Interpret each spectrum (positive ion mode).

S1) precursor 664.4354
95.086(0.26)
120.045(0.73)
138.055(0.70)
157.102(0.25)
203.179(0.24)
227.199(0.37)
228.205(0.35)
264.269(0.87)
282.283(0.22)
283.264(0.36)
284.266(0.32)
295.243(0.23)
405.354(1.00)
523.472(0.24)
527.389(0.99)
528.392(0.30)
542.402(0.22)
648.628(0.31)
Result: Tentatively Zucchini factor B, CC1(COC(=O)c2ccccc2)CCC2(C)CCC3(C)C4=CCC5C(C)(CCC(OC(=O)c6ccc(N)cc6)C5(C)C)C4=CCC3(C)C2C1 or a related isomer (C44H57NO4, [M+H]+). (p = 0.51). RT = 8.9 min.
Assigned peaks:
- 542.402 = C37H52NO2+
- 527.389 = C37H51O2+
- 405.354 = C30H45+
- 295.243 = C22H31+
- 283.264 = C18H35O2+
- 264.269 = C18H34N+
- 227.199 = C14H27O2+
- 203.179 = C15H23+
- 157.102 = C12H13+
- 138.055 = C7H8NO2+
- 120.045 = C7H6NO+
- 95.086 = C7H11+
Candidates, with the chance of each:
- Zucchini factor B, CC1(COC(=O)c2ccccc2)CCC2(C)CCC3(C)C4=CCC5C(C)(CCC(OC(=O)c6ccc(N)cc6)C5(C)C)C4=CCC3(C)C2C1 as [M+H]+: 0.39
- 7-Epizucchini factor A, CC1(COC(=O)c2ccccc2)CCC2(C)CCC3(C)C4=C(CCC3(C)C2C1)C1(C)CCC(OC(=O)c2ccc(N)cc2)C(C)(C)C1CC4O as [M+H-H2O]+: 0.04
- none of these: 0.57

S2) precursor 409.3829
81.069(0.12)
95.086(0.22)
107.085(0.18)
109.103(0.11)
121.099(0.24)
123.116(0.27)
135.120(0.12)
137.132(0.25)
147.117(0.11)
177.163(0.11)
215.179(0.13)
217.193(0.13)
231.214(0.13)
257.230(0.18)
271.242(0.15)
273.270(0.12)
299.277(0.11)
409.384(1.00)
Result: Composition C30H49+; not identified further. RT = 8.4 min

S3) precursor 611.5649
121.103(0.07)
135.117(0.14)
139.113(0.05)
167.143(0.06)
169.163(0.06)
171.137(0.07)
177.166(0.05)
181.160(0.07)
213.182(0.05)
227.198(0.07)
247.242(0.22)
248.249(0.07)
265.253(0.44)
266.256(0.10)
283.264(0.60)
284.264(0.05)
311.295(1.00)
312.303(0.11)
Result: Tentative composition C38H75O5+. (p = 0.58). RT = 9.5 min.
Assigned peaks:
- 311.295 = C20H39O2+
- 283.264 = C18H35O2+
- 265.253 = C18H33O+
- 247.242 = C18H31+
- 171.137 = C10H19O2+
- 167.143 = C11H19O+
- 135.117 = C10H15+

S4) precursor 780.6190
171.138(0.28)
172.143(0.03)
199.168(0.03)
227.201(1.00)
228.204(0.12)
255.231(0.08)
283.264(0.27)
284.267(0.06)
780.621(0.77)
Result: Tentative composition C42H86NO11+. (p = 0.57). RT = 7.5 min.
Assigned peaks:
- 780.621 = C42H86NO11+ (precursor)
- 283.264 = C18H35O2+
- 255.231 = C16H31O2+
- 227.201 = C14H27O2+
- 171.138 = C10H19O2+
Candidates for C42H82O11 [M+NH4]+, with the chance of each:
- CCCCCCCCCCCCCC(=O)OCCOCCOCCOCCOCCOCCOCCOCCOC(=O)CCCCCCCCCCC (in silico): 0.14
- none of these: 0.86

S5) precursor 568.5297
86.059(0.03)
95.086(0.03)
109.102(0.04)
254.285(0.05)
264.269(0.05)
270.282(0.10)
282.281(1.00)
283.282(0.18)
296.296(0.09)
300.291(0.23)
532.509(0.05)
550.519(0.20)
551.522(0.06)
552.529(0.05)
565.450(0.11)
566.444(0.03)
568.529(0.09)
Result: Ion C35H70NO4+, likely [M+H]+ of C35H69NO4; structure open. (p = 0.88). RT = 8.8 min.
Assigned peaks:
- 568.529 = C35H70NO4+ (precursor)
- 550.519 = C35H68NO3+ loss of H2O
- 532.509 = C35H66NO2+ loss of 2 H2O
- 300.291 = C18H38NO2+
- 296.296 = C19H38NO+
- 282.281 = C18H36NO+
- 264.269 = C18H34N+
- 254.285 = C17H36N+

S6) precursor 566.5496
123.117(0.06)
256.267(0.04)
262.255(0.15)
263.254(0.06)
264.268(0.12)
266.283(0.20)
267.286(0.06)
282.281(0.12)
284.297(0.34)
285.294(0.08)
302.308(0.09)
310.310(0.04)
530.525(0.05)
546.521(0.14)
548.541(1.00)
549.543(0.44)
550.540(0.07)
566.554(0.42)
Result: Ion C36H72NO3+, likely [M+H]+ of C36H71NO3; structure open. This scan alone may not settle the call. (p = 0.79). RT = 9.2 min.
Assigned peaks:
- 566.554 = C36H72NO3+ (precursor)
- 548.541 = C36H70NO2+ loss of H2O
- 282.281 = C18H36NO+
- 266.283 = C18H36N+
- 264.268 = C18H34N+
- 123.117 = C9H15+

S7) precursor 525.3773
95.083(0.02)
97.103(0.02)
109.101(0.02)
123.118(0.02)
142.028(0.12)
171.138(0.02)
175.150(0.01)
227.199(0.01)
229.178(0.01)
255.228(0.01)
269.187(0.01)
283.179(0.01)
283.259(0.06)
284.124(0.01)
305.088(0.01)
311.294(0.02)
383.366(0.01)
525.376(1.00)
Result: Tentative composition C28H54NaO7+. This ion alone may not settle the call. RT = 7.1 min

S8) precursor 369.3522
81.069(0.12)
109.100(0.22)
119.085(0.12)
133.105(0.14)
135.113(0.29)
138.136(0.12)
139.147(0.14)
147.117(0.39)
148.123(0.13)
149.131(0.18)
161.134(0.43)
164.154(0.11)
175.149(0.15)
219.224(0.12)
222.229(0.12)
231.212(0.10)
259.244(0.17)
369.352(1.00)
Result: Tentative composition C27H45+. This scan alone may not settle the call. RT = 9.1 min

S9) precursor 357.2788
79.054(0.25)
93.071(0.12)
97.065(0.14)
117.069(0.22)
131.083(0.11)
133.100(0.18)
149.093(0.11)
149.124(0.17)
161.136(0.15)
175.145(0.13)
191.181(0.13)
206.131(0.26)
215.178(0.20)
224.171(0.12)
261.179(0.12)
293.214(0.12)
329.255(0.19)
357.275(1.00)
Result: Formula candidates: C24H37O2+, score 0.45. Small ions: 93.071 C7H9+, 79.054 C6H7+. RT = 10.0 min

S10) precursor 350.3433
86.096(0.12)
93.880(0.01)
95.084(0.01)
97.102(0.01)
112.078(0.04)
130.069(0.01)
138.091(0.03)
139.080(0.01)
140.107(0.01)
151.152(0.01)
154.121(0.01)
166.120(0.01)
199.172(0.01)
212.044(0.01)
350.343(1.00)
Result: Tentative composition C23H44NO+. (p = 0.63). RT = 7.8 min.
Assigned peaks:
- 350.343 = C23H44NO+ (precursor)
- 140.107 = C8H14NO+
- 138.091 = C8H12NO+
- 97.102 = C7H13+
- 86.096 = C5H12N+

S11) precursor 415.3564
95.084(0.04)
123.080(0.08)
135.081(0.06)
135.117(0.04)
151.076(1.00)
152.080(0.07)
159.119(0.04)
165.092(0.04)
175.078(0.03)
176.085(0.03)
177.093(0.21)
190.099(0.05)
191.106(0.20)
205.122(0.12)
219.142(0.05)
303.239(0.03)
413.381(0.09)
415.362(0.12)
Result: Tentative composition C28H47O2+. Class: Prenol lipids. (p = 0.87). RT = 8.2 min.
Assigned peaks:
- 415.362 = C28H47O2+ (precursor)
- 205.122 = C13H17O2+
- 191.106 = C12H15O2+
- 165.092 = C10H13O2+
- 151.076 = C9H11O2+
- 135.117 = C10H15+
- 135.081 = C9H11O+
- 123.080 = C8H11O+
Candidates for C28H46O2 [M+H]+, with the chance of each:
- CC(C)=CCCC(C)CCCC(C)CCCC1(C)CCc2cc(O)c(C)c(C)c2O1: 0.25
- CC(C)=CCCC(C)CCCC(C)CCCC1(C)CCc2c(C)c(O)cc(C)c2O1: 0.13
- none of these: 0.62

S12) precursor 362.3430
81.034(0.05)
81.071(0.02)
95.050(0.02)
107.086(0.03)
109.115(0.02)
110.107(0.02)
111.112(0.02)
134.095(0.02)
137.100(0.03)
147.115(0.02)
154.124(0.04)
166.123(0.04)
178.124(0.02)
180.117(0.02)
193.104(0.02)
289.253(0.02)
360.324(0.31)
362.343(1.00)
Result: Tentative composition C24H44NO+. RT = 7.3 min

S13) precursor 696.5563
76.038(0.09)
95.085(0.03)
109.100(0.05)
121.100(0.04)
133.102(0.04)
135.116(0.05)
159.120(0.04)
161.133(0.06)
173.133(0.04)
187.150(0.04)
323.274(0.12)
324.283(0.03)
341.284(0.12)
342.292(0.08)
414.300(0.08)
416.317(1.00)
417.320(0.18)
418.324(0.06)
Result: Tentatively CCCCCC=CCC=CCCCCCCCC(=O)OC1CCC2(C)C(CCC3C2CCC2(C)C(C(C)CCC(=O)NCC(=O)O)CCC32)C1 or a related isomer (C44H73NO5, [M+H]+). Class: Steroids and steroid derivatives. (p = 0.68). RT = 8.9 min.
Assigned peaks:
- 416.317 = C26H42NO3+
- 414.300 = C26H40NO3+
- 341.284 = C24H37O+
- 323.274 = C24H35+
- 173.133 = C13H17+
- 161.133 = C12H17+
- 135.116 = C10H15+
- 109.100 = C8H13+
- 76.038 = C2H6NO2+
Candidates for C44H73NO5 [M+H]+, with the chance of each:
- CCCCCC=CCC=CCCCCCCCC(=O)OC1CCC2(C)C(CCC3C2CCC2(C)C(C(C)CCC(=O)NCC(=O)O)CCC32)C1: 0.68
- none of these: 0.32

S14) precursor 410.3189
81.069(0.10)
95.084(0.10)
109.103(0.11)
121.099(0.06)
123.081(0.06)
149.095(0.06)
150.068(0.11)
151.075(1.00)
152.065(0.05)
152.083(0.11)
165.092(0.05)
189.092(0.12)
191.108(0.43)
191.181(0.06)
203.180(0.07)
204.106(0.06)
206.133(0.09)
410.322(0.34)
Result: Small ions: 123.081 C8H11O+, 81.069 C6H9+. RT = 7.7 min

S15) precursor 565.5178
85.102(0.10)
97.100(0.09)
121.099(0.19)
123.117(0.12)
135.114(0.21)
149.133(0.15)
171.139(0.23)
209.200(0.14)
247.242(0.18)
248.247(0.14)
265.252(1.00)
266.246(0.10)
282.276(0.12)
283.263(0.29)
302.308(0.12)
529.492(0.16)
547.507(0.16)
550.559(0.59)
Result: Composition C36H69O4+; not identified further. RT = 9.9 min

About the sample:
Species: Homo sapiens
Acquired on: maXis
Study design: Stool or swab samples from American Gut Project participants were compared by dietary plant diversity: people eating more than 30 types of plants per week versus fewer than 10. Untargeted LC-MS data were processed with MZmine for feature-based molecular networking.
Sample: method: maXis QTOF LC-MS
Data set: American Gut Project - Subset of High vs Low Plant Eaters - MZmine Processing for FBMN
